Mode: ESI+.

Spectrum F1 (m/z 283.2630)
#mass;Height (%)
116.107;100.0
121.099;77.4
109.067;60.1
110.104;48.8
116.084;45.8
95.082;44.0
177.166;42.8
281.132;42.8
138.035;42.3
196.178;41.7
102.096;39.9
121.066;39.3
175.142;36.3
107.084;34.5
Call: Ion formula C18H35O2+; adduct and structure open. A better scan would help confirm this. Some main peaks are unassigned, so the spectrum may be mixed. Eluted at 7.8 min.

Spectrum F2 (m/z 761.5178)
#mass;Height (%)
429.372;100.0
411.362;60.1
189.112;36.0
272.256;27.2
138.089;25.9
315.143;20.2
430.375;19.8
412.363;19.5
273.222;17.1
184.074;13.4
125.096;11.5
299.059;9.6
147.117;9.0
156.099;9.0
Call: Small ions: 147.117 C11H15+. Formula: undetermined. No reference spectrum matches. Eluted at 7.9 min.

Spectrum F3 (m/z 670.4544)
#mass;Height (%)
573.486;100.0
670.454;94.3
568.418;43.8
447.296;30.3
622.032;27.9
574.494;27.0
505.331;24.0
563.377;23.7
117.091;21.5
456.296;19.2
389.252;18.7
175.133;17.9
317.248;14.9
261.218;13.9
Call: Small ions: 117.091 C6H13O2+. Formula: undetermined. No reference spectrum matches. Eluted at 8.0 min.

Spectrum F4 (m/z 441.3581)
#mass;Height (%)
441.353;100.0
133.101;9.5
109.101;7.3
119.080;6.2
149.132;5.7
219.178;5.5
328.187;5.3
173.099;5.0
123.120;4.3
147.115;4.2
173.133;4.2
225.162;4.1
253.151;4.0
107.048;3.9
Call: Small ions: 173.133 C13H17+, 149.132 C11H17+, 133.101 C10H13+, 109.101 C8H13+. Formula: undetermined. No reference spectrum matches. Eluted at 8.1 min.

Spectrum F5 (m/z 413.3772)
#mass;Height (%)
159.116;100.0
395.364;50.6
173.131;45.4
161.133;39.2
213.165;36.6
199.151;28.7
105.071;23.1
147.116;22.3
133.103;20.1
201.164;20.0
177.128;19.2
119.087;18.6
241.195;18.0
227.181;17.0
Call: Ion formula C29H49O+; adduct and structure open. A better scan would help confirm this. Eluted at 8.5 min.

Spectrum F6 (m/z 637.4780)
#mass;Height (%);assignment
223.145;100.0;
269.151;96.6;C16H22NaO2+
381.276;66.1;C24H38NaO2+
251.141;52.0;C16H20NaO+
423.287;51.4;C26H40NaO3+
353.207;51.3;C21H30NaO3+
577.458;49.0;C37H62NaO3+ (C2H4O2 lost)
311.161;46.8;C18H24NaO3+
465.330;40.1;
553.423;31.4;
637.475;30.1;C39H66NaO5+ precursor
363.265;27.9;C24H36NaO+
441.294;26.5;
525.350;17.9;
Call: Tentative composition C39H66NaO5+. Eluted at 8.6 min.

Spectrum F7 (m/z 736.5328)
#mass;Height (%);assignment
736.533;100.0;C40H75NNaO9+ precursor
482.312;2.3;C26H44NO7+
115.079;2.0;
323.161;1.8;
320.255;1.7;C18H35NNaO2+
574.477;1.5;
491.347;1.4;
316.146;1.4;
734.587;1.3;
151.079;1.2;
270.170;1.2;C14H24NO4+
663.491;1.2;
262.149;1.1;
259.208;1.0;
Call: A weak lead: HexCer 34:2;O3, C40H75NO9, [M+Na]+. This ion alone may not settle the call. Eluted at 8.6 min.

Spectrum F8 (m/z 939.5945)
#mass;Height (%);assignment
939.594;100.0;C56H84NaO10+ precursor
528.304;6.9;C29H45NaO7+•
415.175;5.7;C23H27O7+
472.242;5.6;C25H37NaO7+•
471.238;5.2;C27H35O7+
416.180;4.9;C21H29NaO7+•
527.302;4.8;C31H43O7+
529.304;3.1;
582.242;2.7;C30H39NaO10+•
638.303;2.5;C34H47NaO10+•
219.174;2.0;C15H23O+
220.180;1.8;
732.420;1.8;
583.244;1.8;
Call: Tentative composition C56H84NaO10+. Eluted at 8.7 min.
Ranked candidates for C56H84O10 [M+Na]+: CC(C)(C)c1cc(CCC(=O)OCC(CO)(COC(=O)CCc2cc(C(C)(C)C)c(O)c(C(C)(C)C)c2)COC(=O)CCc2cc(C(C)(C)C)c(O)c(C(C)(C)C)c2)cc(C(C)(C)C)c1O: 0.38; something else: 0.62

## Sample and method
Organism or sample type: Atta texana
Acquired on: maXis
Setting: fungus garden layer A
Material: fungus garden
Method: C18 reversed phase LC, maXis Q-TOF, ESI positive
Extract: dichloromethane-methanol (2:1)
Study: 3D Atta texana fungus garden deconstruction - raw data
Keywords: Atta texana, Fungus-growing Atta texana
Accession: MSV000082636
